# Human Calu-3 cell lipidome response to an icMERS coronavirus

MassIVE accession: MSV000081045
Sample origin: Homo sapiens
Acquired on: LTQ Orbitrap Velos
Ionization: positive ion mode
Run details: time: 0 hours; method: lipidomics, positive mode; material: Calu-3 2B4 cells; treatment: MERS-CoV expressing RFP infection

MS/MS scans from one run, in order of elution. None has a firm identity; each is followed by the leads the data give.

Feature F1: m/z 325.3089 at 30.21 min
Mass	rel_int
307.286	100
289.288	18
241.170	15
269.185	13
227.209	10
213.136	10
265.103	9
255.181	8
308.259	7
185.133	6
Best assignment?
Tentative composition C21H41O2+. This scan alone may not settle the call. Much of the strong signal is not assigned to this ion.

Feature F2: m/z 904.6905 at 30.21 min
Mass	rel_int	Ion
133.086	100	C6H13O3+
177.112	30	C8H17O4+
117.091	14	C6H13O2+
97.101	7	C7H13+
184.073	7
131.070	6	C6H11O3+
221.138	3
414.113	3
710.897	3
555.408	3
Best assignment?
Tentatively CCCCCCCCCCCCCCCCCCOCCOCCOCCOCCOCCOCCOCCOCCOCCOCCOCCOCCOCCOCCO or a related isomer (C46H94O15, [M+NH4]+).
Candidates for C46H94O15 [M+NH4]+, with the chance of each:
CCCCCCCCCCCCCCCCCCOCCOCCOCCOCCOCCOCCOCCOCCOCCOCCOCCOCCOCCOCCO 0.58
not listed 0.42

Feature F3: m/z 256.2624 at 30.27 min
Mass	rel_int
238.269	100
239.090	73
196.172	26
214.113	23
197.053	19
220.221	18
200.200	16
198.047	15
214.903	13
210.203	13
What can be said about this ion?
Tentative composition C16H34NO+. Much of the strong signal is not assigned to this ion.

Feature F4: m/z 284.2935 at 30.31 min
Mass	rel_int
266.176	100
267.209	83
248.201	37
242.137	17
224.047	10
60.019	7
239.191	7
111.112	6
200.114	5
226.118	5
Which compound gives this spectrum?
Tentative composition C18H38NO+.

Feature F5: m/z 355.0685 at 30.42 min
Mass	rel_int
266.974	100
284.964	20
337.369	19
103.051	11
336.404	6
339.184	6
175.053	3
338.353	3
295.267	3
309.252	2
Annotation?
Likely siloxane background ion. This scan alone may not settle the call.

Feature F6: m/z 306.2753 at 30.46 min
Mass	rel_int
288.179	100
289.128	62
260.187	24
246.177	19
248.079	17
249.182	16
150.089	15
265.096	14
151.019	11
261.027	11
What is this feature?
Tentative composition C18H37NNaO+. This ion alone may not settle the call. Much of the strong signal is not assigned to this ion.

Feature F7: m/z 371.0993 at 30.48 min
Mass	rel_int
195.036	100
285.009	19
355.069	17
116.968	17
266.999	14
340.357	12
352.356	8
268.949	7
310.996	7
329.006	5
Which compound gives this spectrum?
Likely siloxane background ion. This scan alone may not settle the call.

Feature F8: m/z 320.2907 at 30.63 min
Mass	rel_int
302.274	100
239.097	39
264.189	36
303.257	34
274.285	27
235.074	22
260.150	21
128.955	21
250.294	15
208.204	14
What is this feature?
Tentative composition C19H39NNaO+. This ion alone may not settle the call. Much of the strong signal is not assigned to this ion.

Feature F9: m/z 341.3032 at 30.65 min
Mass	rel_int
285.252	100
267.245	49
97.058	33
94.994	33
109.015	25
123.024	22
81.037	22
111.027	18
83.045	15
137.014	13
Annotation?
Tentative composition C21H41O3+. This scan alone may not settle the call. Much of the strong signal is not assigned to this ion.

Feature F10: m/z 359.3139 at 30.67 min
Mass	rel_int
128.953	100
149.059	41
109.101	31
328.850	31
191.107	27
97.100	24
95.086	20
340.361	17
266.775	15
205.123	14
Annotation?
Tentative composition C21H43O4+.

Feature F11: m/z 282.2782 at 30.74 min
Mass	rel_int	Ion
282.279	100	C18H36NO+ (precursor)
265.252	24	C18H33O+ (NH3 lost)
247.242	24	C18H31+ (H2O + NH3 lost)
97.101	6	C7H13+
135.117	6	C10H15+
149.132	5	C11H17+
114.091	5	C6H12NO+
128.107	5	C7H14NO+
111.117	5	C8H15+
95.085	4	C7H11+
What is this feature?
A weak lead: FA 18:1 amide, C18H35NO, [M+H]+.

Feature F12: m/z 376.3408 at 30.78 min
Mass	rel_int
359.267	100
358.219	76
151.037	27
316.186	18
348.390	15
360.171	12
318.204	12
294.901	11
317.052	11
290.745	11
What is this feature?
Tentative composition C21H46NO4+. This scan alone may not settle the call. Much of the strong signal is not assigned to this ion.

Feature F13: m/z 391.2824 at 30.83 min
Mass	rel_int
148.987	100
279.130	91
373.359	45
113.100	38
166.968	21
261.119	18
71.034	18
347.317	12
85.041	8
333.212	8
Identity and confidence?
Tentative composition C24H39O4+. Much of the strong signal is not assigned to this ion.

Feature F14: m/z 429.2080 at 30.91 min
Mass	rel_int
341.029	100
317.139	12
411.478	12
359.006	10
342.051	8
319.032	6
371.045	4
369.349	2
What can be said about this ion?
Ion formula C20H38NaO4S2+; adduct and structure open. This ion alone may not settle the call. Much of the strong signal is not assigned to this ion.

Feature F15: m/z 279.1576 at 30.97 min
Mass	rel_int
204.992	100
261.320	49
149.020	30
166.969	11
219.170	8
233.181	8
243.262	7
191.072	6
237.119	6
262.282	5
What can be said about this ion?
Ion formula C16H23O4+; adduct and structure open. This scan alone may not settle the call. Much of the strong signal is not assigned to this ion.

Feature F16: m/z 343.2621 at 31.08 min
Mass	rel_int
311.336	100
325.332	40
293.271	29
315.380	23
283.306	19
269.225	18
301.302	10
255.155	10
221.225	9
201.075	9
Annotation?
Tentative composition C23H35O2+. This scan alone may not settle the call. Much of the strong signal is not assigned to this ion.

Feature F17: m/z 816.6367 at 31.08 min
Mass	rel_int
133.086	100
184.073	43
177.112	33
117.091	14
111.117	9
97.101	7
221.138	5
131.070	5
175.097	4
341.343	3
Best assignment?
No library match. Formula: undetermined. Fragments with one fitting formula: 133.086 C6H13O3+, 111.117 C8H15+, 97.101 C7H13+.

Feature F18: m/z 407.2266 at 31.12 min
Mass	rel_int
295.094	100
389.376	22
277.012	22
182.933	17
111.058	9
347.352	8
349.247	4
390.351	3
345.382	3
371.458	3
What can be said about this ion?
Ion formula C20H39O4S2+; adduct and structure open. This scan alone may not settle the call. Much of the strong signal is not assigned to this ion.

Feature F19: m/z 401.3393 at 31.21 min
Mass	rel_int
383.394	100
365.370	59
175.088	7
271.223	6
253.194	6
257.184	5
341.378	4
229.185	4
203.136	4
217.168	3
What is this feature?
Tentative composition C27H45O2+. Much of the strong signal is not assigned to this ion.

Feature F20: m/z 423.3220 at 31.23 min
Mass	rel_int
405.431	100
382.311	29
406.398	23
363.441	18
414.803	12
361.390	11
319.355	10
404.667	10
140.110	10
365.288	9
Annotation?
Tentative composition C27H44NaO2+. This ion alone may not settle the call. Much of the strong signal is not assigned to this ion.

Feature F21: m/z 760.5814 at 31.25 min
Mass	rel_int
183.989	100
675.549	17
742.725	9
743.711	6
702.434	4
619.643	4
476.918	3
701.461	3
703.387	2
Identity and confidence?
Tentative composition C42H83NO8P+. This scan alone may not settle the call.

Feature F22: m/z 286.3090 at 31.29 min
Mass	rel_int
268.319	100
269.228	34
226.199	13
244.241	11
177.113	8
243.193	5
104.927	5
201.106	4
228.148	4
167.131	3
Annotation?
Tentative composition C18H40NO+. Much of the strong signal is not assigned to this ion.

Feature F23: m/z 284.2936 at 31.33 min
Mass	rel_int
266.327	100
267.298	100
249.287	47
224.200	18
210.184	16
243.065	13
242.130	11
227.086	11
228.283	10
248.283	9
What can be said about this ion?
Tentative composition C18H38NO+. Much of the strong signal is not assigned to this ion.

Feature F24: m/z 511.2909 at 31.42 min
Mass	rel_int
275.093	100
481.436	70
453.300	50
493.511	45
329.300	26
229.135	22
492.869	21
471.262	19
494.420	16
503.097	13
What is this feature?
Tentative composition C29H45NaO4P+. This ion alone may not settle the call.

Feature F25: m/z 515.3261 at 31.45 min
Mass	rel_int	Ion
403.202	100	C23H32O4P+
459.265	44	C27H40O4P+ (C4H8 lost)
347.140	17	C19H24O4P+
515.327	6	C31H48O4P+ (precursor)
Identity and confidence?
C31H48O4P+; most likely C31H47O4P as [M+H]+. No structure assigned.

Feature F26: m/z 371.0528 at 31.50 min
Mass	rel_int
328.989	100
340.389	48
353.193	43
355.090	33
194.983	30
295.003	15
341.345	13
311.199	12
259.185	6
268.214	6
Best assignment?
Likely metal adduct ion. This scan alone may not settle the call.

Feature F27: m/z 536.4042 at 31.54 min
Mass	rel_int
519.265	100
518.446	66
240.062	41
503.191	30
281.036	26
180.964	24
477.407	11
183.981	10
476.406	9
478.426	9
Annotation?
Ion formula C28H59NO6P+; adduct and structure open. This scan alone may not settle the call.

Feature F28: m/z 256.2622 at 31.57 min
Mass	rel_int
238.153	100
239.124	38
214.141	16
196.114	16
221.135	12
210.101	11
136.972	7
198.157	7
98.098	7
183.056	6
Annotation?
Tentative composition C16H34NO+. Much of the strong signal is not assigned to this ion.

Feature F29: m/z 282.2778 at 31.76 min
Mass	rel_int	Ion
282.279	100	C18H36NO+ (precursor)
247.242	33	C18H31+ (H2O + NH3 lost)
265.252	29	C18H33O+ (NH3 lost)
97.101	12	C7H13+
135.117	10	C10H15+
114.091	10	C6H12NO+
149.132	9	C11H17+
111.117	9	C8H15+
128.107	9	C7H14NO+
95.085	8	C7H11+
What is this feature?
A weak lead: FA 18:1 amide, C18H35NO, [M+H]+.

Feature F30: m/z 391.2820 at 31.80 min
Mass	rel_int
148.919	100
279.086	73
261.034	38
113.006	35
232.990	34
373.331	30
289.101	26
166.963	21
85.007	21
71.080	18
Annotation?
Tentative composition C24H39O4+. Much of the strong signal is not assigned to this ion.

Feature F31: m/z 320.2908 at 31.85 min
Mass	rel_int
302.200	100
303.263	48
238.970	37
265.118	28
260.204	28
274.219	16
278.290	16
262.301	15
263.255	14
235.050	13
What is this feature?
Tentative composition C19H39NNaO+. This ion alone may not settle the call. Much of the strong signal is not assigned to this ion.

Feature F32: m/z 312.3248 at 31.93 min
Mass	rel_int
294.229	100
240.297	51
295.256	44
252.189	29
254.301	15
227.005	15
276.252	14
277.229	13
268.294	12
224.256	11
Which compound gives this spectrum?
Tentative composition C20H42NO+. This scan alone may not settle the call.

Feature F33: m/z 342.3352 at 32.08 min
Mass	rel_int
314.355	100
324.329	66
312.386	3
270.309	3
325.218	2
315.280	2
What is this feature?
Tentative composition C21H44NO2+. Much of the strong signal is not assigned to this ion.

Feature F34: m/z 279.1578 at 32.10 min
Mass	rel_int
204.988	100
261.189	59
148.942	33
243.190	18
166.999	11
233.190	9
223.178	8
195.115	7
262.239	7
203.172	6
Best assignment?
Ion formula C16H23O4+; adduct and structure open. This scan alone may not settle the call. Much of the strong signal is not assigned to this ion.
